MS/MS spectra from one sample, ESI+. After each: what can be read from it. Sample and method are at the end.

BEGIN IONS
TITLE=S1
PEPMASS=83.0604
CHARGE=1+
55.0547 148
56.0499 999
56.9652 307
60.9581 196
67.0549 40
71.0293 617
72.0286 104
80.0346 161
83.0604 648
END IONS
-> Composition C4H7N2+; not identified further. A better scan would help confirm this. RT 220 s.

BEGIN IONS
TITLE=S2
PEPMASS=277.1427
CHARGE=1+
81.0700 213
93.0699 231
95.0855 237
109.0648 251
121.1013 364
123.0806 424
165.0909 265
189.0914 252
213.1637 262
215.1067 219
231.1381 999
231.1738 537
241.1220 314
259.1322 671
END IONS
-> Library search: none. Formula: undetermined. Precursor loses H2O to 259.1322, 2 H2O to 241.1220, CH2O2 to 231.1381. Fragments with one fitting formula: 121.1013 C9H13+, 95.0855 C7H11+, 93.0699 C7H9+, 81.0700 C6H9+. RT 220 s.

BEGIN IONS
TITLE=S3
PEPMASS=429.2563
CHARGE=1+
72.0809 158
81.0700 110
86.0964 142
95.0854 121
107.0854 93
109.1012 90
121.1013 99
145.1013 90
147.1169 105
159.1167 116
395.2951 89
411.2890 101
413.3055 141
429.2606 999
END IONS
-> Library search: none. Formula: undetermined. Fragments with one fitting formula: 159.1167 C12H15+, 147.1169 C11H15+, 145.1013 C11H13+, 121.1013 C9H13+, 109.1012 C8H13+, 107.0854 C8H11+, 95.0854 C7H11+, 86.0964 C5H12N+, 81.0700 C6H9+, 72.0809 C4H10N+. RT 221 s.

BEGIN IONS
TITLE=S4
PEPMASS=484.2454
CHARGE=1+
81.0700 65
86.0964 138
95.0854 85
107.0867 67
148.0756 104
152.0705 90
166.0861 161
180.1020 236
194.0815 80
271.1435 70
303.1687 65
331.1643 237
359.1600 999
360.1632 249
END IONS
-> C26H34N3O6+; most likely C26H33N3O6 as [M+H]+. No structure assigned. Class: Tetrapyrroles and derivatives. RT 221 s.
Annotated peaks: m/z 81.0700 C6H9+; m/z 86.0964 C5H12N+; m/z 95.0854 C7H11+; m/z 107.0867 C8H11+; m/z 148.0756 C9H10NO+; m/z 152.0705 C8H10NO2+; m/z 166.0861 C9H12NO2+; m/z 180.1020 C10H14NO2+; m/z 194.0815 C10H12NO3+; m/z 271.1435 C16H19N2O2+; m/z 303.1687 C17H23N2O3+ loss of C9H11NO3; m/z 331.1643 C18H23N2O4+ loss of C8H11NO2; m/z 359.1600 C19H23N2O5+ loss of C7H11NO

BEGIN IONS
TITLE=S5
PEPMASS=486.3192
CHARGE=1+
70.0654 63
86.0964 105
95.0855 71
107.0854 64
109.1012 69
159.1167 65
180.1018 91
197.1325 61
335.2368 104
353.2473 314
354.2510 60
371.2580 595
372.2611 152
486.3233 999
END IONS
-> Best ion formula, uncertain: C29H44NO5+. RT 221 s.
Annotated peaks: m/z 70.0654 C4H8N+; m/z 86.0964 C5H12N+; m/z 95.0855 C7H11+; m/z 107.0854 C8H11+; m/z 109.1012 C8H13+; m/z 159.1167 C12H15+; m/z 180.1018 C10H14NO2+; m/z 197.1325 C15H17+; m/z 335.2368 C24H31O+ loss of C5H13NO4; m/z 353.2473 C24H33O2+ loss of C5H11NO3; m/z 371.2580 C24H35O3+ loss of C5H9NO2; m/z 486.3233 precursor

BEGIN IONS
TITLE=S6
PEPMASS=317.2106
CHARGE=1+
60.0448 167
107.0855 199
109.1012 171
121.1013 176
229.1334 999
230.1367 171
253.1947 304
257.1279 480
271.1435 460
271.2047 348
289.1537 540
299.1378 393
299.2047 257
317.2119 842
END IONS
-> C20H29O3+; most likely C20H28O3 as [M+H]+. No structure assigned. RT 222 s.

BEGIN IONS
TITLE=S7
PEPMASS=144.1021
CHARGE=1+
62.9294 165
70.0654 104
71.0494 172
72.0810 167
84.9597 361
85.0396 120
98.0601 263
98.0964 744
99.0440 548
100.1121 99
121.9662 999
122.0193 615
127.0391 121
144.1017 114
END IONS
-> Composition C7H14NO2+; not identified further. Much of the strong signal is not assigned to this ion. RT 222 s.

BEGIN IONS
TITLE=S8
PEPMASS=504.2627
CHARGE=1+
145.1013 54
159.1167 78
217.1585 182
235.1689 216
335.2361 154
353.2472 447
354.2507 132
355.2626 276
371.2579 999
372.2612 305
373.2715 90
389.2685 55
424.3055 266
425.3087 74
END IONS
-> Composition C24H42NO8S+; not identified further. A better scan would help confirm this. RT 223 s.

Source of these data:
Sample origin: Mus musculus
Acquired on: Q-Exactive
Preparation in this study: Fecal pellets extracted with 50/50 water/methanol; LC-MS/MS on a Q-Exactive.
Latitude and longitude as deposited: 32.84 N, 117.26 W
Setting: In chamber
Genotype: LDLR knockout
Treatment: intermittent hypoxia (IHH)
Extract: 50/50 water/methanol
Cage: 6
Material: feces
Medium: high-fat diet
Dose: 6 weeks
Time: collection 13
Title: Mouse Fecal Metabolites
